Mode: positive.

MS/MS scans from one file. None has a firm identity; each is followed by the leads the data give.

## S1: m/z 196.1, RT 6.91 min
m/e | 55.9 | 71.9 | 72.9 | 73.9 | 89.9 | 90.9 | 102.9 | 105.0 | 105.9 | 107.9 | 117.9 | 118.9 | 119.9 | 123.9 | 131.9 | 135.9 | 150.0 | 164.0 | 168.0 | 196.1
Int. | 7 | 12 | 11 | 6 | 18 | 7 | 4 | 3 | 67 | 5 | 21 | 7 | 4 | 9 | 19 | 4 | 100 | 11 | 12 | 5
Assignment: Likely inorganic or metal-containing ion.

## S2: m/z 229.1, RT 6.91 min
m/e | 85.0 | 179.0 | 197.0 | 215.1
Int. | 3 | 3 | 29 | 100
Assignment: Likely metal adduct ion.

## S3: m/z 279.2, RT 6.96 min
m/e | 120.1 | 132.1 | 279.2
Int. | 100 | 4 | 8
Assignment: Likely Phenylalanylisoleucine, CCC(C)C(NC(=O)C(N)Cc1ccccc1)C(=O)O or a close isomer (C15H22N2O3, [M+H]+).

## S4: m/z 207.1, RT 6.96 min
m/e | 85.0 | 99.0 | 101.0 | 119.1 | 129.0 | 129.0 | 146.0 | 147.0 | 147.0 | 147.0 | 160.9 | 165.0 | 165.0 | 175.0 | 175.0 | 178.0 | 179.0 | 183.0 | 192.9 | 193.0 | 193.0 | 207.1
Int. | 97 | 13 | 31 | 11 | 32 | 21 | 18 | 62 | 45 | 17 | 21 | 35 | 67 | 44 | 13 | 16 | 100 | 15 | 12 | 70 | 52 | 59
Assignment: Ion formula probably C9H12NaO4+. The call may need more than this one scan.

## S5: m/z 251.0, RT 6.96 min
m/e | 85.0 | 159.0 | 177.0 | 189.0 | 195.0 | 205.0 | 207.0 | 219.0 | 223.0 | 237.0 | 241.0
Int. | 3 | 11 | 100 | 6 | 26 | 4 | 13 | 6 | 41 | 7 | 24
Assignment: Reads as calcium adduct ion (CaC10H11O5+).

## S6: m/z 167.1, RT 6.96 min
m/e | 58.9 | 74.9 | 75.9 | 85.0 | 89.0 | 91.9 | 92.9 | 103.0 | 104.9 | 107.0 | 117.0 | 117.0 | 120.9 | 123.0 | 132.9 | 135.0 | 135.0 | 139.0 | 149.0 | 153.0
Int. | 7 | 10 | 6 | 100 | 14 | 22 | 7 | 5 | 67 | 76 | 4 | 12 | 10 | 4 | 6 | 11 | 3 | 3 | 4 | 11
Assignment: Likely inorganic or metal-containing ion.

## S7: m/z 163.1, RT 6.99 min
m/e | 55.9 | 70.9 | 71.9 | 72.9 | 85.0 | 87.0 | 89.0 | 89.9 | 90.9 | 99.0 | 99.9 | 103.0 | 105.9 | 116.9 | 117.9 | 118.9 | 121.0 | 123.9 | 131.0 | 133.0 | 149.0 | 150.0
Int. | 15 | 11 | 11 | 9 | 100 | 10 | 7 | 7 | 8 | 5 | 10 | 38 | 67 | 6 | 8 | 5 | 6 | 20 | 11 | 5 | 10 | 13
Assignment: Likely inorganic or metal-containing ion.

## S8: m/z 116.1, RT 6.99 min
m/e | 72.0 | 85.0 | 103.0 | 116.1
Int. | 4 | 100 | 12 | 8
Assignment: The ion is C6H14NO+.

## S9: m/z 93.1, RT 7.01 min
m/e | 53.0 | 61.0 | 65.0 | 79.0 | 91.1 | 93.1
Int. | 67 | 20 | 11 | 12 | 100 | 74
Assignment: The ion is C7H9+.

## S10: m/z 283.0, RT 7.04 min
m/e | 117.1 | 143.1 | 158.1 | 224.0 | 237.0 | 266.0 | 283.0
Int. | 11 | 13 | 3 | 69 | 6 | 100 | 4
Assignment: Tentatively 5-Bromo-tryptophan, NC(Cc1c[nH]c2ccc(Br)cc12)C(=O)O or a related isomer (C11H11BrN2O2, [M+H]+).
Possible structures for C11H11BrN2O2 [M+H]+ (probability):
- 5-Bromo-tryptophan, NC(Cc1c[nH]c2ccc(Br)cc12)C(=O)O 0.22
- 2-amino-3-(6-bromo-1H-indol-3-yl)propanoic acid, NC(Cc1c[nH]c2cc(Br)ccc12)C(=O)O 0.18
- none of these 0.60

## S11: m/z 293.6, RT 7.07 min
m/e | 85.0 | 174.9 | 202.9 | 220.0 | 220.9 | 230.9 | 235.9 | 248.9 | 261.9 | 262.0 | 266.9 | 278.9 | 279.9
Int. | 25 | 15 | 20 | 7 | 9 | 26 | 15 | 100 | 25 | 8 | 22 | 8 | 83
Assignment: Likely inorganic or metal-containing ion.

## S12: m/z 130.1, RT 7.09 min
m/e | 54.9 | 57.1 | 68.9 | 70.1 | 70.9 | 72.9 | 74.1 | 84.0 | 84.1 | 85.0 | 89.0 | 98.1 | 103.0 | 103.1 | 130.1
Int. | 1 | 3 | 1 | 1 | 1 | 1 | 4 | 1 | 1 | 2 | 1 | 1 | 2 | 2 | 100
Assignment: The ion is C9H8N+. May be an in-source fragment.

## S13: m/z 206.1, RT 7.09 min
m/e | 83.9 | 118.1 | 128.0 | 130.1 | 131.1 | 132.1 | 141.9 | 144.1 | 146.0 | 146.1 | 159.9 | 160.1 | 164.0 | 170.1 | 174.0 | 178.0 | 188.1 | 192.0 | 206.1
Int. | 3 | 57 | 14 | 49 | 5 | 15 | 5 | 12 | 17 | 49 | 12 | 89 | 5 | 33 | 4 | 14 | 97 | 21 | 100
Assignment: Likely Indolelactic acid, O=C(O)C(O)Cc1c[nH]c2ccccc12 (C11H11NO3, [M+H]+).
Possible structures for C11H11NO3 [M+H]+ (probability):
- Indolelactic acid, O=C(O)C(O)Cc1c[nH]c2ccccc12 0.87
- none of these 0.13

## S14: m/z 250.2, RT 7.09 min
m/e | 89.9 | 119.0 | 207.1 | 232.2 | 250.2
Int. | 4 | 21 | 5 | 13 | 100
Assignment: Ion formula probably C15H24NO2+.

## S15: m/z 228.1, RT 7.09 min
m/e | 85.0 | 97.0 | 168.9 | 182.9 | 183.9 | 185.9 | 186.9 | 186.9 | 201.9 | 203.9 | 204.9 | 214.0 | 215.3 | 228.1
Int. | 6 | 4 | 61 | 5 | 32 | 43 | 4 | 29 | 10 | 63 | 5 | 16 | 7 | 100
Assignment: The ion is C11H11NNaO3+. Another ion of the same compound would help confirm this.

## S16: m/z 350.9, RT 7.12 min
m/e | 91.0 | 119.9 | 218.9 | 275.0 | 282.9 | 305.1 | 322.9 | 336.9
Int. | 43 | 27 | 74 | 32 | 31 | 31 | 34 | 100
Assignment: Likely inorganic or metal-containing ion.

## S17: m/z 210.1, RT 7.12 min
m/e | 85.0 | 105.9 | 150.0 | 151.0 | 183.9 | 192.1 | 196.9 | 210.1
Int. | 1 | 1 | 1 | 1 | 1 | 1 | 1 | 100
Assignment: The ion is C9H17NNaO3+. Another ion of the same compound would help confirm this.

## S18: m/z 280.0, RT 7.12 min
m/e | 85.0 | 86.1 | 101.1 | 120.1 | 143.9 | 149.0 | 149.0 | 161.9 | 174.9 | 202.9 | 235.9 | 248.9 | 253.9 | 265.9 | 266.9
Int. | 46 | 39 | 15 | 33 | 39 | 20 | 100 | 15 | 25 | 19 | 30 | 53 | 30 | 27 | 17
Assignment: Likely inorganic or metal-containing ion.

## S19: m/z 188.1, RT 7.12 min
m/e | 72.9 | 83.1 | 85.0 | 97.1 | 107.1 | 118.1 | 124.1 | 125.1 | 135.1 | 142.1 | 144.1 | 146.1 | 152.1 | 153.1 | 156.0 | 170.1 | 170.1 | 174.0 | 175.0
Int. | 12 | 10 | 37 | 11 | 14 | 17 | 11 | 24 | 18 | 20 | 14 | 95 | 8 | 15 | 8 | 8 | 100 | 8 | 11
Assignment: C9H18NO3+; most likely C9H17NO3 as [M+H]+. No structure assigned.

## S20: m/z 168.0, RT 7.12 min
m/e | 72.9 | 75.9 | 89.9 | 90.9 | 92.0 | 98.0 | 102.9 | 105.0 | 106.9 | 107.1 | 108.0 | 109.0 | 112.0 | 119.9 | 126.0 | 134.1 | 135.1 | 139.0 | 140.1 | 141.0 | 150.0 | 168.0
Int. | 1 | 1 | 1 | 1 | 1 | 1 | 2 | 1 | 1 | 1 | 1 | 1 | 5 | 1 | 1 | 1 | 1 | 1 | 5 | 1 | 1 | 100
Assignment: C8H10NOS+; most likely C8H9NOS as [M+H]+. No structure assigned.

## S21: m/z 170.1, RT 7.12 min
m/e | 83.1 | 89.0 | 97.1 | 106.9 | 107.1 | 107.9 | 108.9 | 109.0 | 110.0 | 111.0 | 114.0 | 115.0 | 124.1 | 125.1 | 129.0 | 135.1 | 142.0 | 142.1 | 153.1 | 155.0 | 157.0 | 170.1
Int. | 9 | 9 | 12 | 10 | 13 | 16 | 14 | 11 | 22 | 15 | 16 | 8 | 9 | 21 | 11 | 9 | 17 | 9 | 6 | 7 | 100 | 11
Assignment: Ion formula probably C9H16NO2+.

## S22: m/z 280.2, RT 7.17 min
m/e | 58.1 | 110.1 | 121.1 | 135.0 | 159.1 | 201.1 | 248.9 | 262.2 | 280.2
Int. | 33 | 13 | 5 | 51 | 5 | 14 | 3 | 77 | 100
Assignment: Likely Tramadol N-Oxide, COc1cccc(C2(O)CCCCC2C[N+](C)(C)[O-])c1 (C16H25NO3, [M+H]+). Class: Phenol ethers.
Possible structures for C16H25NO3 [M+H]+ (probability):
- Tramadol N-Oxide, COc1cccc(C2(O)CCCCC2C[N+](C)(C)[O-])c1 0.80
- C[N+](C)([O-])CC(c1ccc(O)cc1)C1(O)CCCCC1 0.04
- none of these 0.16
